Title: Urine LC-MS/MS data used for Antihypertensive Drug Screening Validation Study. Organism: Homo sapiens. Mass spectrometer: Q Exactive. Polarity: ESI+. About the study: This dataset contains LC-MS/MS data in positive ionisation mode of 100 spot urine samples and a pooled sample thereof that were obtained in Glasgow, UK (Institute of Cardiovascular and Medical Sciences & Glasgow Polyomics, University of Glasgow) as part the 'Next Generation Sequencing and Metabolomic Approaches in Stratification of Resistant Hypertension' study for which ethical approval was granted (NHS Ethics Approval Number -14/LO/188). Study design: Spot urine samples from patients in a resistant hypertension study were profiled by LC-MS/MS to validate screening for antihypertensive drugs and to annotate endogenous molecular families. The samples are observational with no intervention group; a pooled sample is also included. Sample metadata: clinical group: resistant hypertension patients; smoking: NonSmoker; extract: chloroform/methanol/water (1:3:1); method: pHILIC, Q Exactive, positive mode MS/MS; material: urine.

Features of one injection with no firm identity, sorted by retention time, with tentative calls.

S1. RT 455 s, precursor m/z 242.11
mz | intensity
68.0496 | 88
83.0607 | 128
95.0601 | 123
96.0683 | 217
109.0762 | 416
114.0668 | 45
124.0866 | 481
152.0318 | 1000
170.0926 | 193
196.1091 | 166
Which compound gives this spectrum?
By mass alone: 83.0607 C4H7N2+, 68.0496 C4H6N+. Formula: undetermined. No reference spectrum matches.

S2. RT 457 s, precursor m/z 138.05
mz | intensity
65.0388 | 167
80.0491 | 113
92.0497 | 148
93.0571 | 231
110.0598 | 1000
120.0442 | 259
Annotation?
By mass alone: 65.0388 C5H5+. Formula: undetermined. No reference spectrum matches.

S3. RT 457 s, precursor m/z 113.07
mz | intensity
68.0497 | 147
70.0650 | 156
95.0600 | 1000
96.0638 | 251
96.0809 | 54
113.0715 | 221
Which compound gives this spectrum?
By mass alone: 95.0600 C5H7N2+, 70.0650 C4H8N+, 68.0497 C4H6N+. Formula: undetermined. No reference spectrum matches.

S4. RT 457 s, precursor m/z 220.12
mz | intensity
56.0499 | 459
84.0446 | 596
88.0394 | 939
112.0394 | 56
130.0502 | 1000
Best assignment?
By mass alone: 130.0502 C5H8NO3+, 88.0394 C3H6NO2+, 84.0446 C4H6NO+. Formula: undetermined. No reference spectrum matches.

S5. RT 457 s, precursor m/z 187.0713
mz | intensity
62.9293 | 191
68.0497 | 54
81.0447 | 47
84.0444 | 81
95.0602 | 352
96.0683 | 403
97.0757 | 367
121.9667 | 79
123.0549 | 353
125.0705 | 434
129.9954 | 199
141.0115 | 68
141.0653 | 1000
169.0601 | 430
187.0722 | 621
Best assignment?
By mass alone: 125.0705 C6H9N2O+, 123.0549 C6H7N2O+, 97.0757 C5H9N2+, 95.0602 C5H7N2+, 84.0444 C4H6NO+, 68.0497 C4H6N+. Formula: undetermined. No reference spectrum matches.

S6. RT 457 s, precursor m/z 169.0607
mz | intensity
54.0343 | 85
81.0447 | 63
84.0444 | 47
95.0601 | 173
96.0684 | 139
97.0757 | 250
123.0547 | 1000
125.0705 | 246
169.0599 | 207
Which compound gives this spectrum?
By mass alone: 125.0705 C6H9N2O+, 97.0757 C5H9N2+, 95.0601 C5H7N2+, 81.0447 C4H5N2+, 54.0343 C3H4N+. Formula: undetermined. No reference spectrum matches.

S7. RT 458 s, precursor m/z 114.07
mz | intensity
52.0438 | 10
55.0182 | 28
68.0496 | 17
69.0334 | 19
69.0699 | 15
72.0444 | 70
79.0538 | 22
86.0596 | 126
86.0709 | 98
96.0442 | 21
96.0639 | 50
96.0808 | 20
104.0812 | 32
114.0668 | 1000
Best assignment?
Formula: undetermined. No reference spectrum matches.

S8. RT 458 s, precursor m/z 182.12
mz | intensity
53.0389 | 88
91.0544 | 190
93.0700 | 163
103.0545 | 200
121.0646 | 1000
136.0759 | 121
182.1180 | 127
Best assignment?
Formula: undetermined. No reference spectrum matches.

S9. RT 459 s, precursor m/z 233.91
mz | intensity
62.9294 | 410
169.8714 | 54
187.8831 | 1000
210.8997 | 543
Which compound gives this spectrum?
Reads as inorganic or metal-containing ion.

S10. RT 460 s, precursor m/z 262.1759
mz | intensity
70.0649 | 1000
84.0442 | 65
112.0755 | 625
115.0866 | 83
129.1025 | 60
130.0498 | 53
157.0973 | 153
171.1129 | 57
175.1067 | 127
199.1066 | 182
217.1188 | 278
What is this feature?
By mass alone: 171.1129 C8H15N2O2+, 157.0973 C7H13N2O2+, 130.0498 C5H8NO3+, 129.1025 C6H13N2O+, 115.0866 C5H11N2O+, 112.0755 C6H10NO+, 84.0442 C4H6NO+, 70.0649 C4H8N+. Formula: undetermined. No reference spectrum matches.

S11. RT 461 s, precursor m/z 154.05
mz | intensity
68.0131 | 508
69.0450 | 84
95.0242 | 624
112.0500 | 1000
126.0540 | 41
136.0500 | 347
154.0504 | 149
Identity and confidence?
By mass alone: 112.0500 C4H6N3O+, 95.0242 C4H3N2O+, 68.0131 C3H2NO+. Formula: undetermined. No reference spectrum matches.

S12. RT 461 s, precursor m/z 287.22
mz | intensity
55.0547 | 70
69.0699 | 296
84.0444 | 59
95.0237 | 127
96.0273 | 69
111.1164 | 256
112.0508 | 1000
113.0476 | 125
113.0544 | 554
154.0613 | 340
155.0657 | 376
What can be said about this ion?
By mass alone: 112.0508 C4H6N3O+, 111.1164 C8H15+, 84.0444 C4H6NO+, 69.0699 C5H9+, 55.0547 C4H7+. Formula: undetermined. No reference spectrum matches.

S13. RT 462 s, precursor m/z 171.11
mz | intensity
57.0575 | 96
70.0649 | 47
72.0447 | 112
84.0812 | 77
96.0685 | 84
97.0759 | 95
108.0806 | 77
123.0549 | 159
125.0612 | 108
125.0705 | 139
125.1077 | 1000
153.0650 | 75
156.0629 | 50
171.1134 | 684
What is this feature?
By mass alone: 125.0705 C6H9N2O+, 97.0759 C5H9N2+. Formula: undetermined. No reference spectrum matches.

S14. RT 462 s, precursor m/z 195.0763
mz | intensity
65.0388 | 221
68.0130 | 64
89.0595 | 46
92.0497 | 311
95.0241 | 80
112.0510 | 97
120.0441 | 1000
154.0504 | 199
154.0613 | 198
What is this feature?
By mass alone: 154.0613 C6H8N3O2+, 120.0441 C7H6NO+, 95.0241 C4H3N2O+, 92.0497 C6H6N+, 68.0130 C3H2NO+, 65.0388 C5H5+. Formula: undetermined. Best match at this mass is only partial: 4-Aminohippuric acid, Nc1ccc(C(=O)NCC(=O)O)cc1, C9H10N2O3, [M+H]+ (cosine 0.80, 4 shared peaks).

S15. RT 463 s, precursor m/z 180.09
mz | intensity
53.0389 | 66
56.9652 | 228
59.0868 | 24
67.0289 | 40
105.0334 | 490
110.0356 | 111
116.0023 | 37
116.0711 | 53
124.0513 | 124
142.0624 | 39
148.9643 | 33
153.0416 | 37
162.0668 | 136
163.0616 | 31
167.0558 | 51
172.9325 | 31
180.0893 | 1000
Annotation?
Formula: undetermined. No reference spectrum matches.

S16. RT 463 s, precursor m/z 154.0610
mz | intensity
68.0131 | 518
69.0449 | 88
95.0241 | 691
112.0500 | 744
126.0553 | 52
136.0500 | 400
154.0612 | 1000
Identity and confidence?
By mass alone: 126.0553 C6H8NO2+, 95.0241 C4H3N2O+, 69.0449 C3H5N2+, 68.0131 C3H2NO+. Formula: undetermined. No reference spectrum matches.
